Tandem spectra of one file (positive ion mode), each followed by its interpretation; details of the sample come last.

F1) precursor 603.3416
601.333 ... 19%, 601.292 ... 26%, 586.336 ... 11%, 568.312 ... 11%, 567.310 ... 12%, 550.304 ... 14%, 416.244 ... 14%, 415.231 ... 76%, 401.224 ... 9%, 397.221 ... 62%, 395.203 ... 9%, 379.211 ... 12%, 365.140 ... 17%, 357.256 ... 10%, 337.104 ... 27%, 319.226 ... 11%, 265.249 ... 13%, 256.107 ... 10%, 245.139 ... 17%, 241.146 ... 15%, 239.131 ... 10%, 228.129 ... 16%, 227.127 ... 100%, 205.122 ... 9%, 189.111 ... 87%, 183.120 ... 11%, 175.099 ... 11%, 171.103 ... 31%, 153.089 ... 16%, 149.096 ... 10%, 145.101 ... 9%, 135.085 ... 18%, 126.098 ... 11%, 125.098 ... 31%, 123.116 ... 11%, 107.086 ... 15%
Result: Best ion formula, uncertain: C30H51O12+. Elutes at 627 s.
Fragment ions: 567.310: C30H47O10+ | 415.231: C21H35O8+ | 397.221: C21H33O7+ | 395.203: C21H31O7+ | 379.211: C21H31O6+ | 319.226: C20H31O3+ | 245.139: C12H21O5+ | 241.146: C13H21O4+ | 239.131: C13H19O4+ | 227.127: C12H19O4+ | 205.122: C13H17O2+ | 189.111: C9H17O4+ | 175.099: C8H15O4+ | 171.103: C9H15O3+ | 149.096: C10H13O+ | 145.101: C11H13+ | 125.098: C8H13O+ | 123.116: C9H15+ | 107.086: C8H11+

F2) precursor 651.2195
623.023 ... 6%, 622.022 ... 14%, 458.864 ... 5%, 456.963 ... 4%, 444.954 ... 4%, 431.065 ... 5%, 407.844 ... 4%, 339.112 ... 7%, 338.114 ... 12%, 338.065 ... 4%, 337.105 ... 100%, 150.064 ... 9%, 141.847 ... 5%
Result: Best ion formula, uncertain: C36H36NaO10+. Estimated probability 0.59. Elutes at 111 s.

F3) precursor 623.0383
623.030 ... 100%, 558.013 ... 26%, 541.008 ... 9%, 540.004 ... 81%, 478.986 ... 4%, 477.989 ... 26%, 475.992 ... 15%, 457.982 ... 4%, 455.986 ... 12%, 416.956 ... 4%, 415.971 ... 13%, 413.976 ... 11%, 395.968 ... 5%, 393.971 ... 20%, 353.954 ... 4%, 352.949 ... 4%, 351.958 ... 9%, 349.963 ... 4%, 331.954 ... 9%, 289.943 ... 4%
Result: Likely inorganic or metal-containing ion. This scan alone may not settle the call. Estimated probability 0.70. Elutes at 576 s.

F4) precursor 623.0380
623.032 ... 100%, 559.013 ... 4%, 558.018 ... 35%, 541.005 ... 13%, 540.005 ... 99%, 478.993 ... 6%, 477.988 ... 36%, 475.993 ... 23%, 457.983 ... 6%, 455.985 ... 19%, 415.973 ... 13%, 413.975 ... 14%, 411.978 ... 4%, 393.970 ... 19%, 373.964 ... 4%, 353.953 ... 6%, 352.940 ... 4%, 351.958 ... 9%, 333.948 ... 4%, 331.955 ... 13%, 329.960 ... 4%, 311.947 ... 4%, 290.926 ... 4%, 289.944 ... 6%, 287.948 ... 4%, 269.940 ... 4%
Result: Likely inorganic or metal-containing ion. This scan alone may not settle the call. Estimated probability 0.70. Elutes at 289 s.

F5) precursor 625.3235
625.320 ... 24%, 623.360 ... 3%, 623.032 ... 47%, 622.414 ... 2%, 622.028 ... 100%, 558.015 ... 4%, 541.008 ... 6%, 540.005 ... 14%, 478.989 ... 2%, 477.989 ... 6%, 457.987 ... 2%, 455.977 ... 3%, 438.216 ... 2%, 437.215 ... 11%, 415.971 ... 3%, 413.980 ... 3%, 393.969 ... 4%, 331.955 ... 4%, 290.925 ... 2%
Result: Best ion formula, uncertain: C30H50NaO12+. This ion alone may not settle the call. Much of the strong signal is not assigned to this ion. Elutes at 627 s.

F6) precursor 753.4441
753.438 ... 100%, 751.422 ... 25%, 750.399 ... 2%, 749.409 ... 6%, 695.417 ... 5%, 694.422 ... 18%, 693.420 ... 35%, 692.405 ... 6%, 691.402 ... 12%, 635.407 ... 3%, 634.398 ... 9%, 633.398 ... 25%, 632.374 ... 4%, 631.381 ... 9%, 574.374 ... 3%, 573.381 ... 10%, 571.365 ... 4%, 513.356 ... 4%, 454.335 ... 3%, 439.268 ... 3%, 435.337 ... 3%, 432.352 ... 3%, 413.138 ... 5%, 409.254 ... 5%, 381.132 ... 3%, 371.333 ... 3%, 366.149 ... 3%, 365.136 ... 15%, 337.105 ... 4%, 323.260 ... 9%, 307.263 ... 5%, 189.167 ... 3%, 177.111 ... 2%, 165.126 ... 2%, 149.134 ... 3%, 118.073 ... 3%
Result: Mass differences fit C2H4O2 to 693.420, C6H12O6 to 573.381. Small ions: 149.134 C11H17+. Elutes at 682 s.

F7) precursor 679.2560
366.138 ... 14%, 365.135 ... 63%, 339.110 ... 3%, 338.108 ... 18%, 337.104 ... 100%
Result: Candidate ion formulas, none certain: C40H39O10+, score 0.19. Elutes at 668 s.

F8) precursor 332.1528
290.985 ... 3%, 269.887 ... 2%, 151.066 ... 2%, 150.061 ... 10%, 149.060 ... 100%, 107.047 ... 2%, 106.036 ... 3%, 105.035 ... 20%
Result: [M+NH4]+ of C18H18O5, probably Diethylene glycol dibenzoate, O=C(OCCOCCOC(=O)c1ccccc1)c1ccccc1. Class: Benzene and substituted derivatives. This scan alone may not settle the call. Estimated probability 0.83. Elutes at 470 s.
Ranked candidates for C18H18O5 [M+NH4]+: Diethylene glycol dibenzoate, O=C(OCCOCCOC(=O)c1ccccc1)c1ccccc1 83% | none of these 17%
Fragment ions: 149.060: C9H9O2+ (*CCOC(=O)c1ccccc1) | 105.035: C7H5O+ benzoyl

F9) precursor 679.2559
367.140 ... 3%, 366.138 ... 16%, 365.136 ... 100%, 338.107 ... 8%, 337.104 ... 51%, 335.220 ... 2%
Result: Candidate ion formulas, none certain: C33H43O15+, score 0.16; C28H43N2O17+, score 0.09. Elutes at 672 s.

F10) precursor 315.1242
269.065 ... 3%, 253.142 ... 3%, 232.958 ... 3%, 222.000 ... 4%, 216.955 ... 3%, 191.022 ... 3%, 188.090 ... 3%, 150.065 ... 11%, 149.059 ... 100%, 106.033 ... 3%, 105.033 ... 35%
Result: [M+H]+ of C18H18O5; probably Diethylene glycol dibenzoate, O=C(OCCOCCOC(=O)c1ccccc1)c1ccccc1 or a near isomer. Estimated probability 0.88. Elutes at 357 s.
Ranked candidates for C18H18O5 [M+H]+: Diethylene glycol dibenzoate, O=C(OCCOCCOC(=O)c1ccccc1)c1ccccc1 47% | none of these 53%
Fragment ions: 149.059: C9H9O2+ | 105.033: C7H5O+

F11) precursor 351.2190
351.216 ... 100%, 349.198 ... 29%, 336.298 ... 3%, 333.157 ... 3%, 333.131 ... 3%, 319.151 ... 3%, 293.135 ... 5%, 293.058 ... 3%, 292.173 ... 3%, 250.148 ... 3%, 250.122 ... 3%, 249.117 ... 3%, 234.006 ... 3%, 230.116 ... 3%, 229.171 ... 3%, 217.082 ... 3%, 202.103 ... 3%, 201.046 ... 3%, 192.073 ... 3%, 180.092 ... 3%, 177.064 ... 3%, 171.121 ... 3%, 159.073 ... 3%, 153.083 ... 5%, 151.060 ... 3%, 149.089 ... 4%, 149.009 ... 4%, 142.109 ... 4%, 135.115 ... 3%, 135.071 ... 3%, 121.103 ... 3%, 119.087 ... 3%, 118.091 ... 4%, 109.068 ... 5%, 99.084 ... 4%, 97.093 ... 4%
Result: Small ions: 121.103 C9H13+. Elutes at 571 s.

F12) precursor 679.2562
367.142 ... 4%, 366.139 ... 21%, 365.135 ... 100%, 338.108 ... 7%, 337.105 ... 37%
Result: Candidate ion formulas, none certain: C33H43O15+, score 0.26; C28H43N2O17+, score 0.10; C31H44NaO15+, score 0.10. Elutes at 680 s.

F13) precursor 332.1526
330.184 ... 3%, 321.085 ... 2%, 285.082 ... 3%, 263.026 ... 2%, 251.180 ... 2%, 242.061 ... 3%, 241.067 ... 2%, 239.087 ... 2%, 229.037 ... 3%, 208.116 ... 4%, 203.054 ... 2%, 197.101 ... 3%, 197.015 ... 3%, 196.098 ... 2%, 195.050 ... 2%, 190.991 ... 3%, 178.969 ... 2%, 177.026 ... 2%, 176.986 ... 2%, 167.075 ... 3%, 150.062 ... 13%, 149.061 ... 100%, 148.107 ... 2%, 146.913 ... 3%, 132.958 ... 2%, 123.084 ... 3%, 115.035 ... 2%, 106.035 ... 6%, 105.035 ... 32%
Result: Best ion formula, uncertain: C18H22NO5+. This ion alone may not settle the call. Estimated probability 0.64. Elutes at 491 s.
Fragment ions: 149.061: C9H9O2+ | 105.035: C7H5O+

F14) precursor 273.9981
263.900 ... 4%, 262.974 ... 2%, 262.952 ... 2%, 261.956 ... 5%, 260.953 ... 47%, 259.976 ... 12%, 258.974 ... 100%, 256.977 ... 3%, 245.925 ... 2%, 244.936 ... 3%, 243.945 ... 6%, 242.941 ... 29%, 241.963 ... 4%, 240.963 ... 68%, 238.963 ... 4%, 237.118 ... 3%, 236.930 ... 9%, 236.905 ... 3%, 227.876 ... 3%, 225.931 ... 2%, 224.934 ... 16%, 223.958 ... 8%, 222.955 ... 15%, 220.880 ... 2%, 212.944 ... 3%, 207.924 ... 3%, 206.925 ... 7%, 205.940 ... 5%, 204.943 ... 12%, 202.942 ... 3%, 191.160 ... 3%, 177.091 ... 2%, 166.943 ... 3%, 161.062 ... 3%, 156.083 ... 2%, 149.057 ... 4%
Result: Likely inorganic or metal-containing ion. Estimated probability 0.80. Elutes at 465 s.

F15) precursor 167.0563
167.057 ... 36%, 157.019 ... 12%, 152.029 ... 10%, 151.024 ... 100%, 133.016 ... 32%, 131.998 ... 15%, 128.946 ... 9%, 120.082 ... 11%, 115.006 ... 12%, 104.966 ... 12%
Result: Candidate ion formulas, none certain: C6H7N4O2+, score 0.41. Elutes at 467 s.

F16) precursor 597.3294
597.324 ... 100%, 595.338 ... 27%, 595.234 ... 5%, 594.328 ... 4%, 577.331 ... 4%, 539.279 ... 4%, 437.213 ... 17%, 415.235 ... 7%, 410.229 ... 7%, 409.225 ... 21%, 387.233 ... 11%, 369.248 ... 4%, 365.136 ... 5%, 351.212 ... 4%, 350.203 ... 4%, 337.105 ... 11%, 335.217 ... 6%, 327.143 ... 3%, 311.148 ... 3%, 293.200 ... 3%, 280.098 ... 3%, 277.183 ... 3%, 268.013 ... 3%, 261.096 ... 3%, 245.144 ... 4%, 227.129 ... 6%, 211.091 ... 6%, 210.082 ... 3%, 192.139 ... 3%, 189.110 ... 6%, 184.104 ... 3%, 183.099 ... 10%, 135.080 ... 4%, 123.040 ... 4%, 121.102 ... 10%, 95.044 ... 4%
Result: Best ion formula, uncertain: C29H50NaO11+. This scan alone may not settle the call. Estimated probability 0.84. Elutes at 622 s.
Fragment ions: 597.324: C29H50NaO11+ precursor | 437.213: C21H34NaO8+ | 409.225: C22H33O7+ | 387.233: C18H36NaO7+ | 369.248: C17H37O8+ | 351.212: C18H32NaO5+ | 335.217: C18H32NaO4+ | 277.183: C17H25O3+ | 227.129: C12H19O4+ | 189.110: C9H17O4+ | 183.099: C8H16NaO3+ | 123.040: C5H8NaO2+ | 121.102: C9H13+

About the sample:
Source given for the study: Colostethus panamansis
Acquired on: maXis
Study design: Bacterial isolates cultured from the skin of Panamanian rocket frogs were extracted and profiled by LC-MS/MS to map metabolites onto a 3D frog model. Isolates come from dorsal and ventral body regions of four frogs. Controls include an R2A medium blank and pure compounds.
Extract: ethyl acetate
Setting: dorsal skin
Medium: R2A broth
Dataset: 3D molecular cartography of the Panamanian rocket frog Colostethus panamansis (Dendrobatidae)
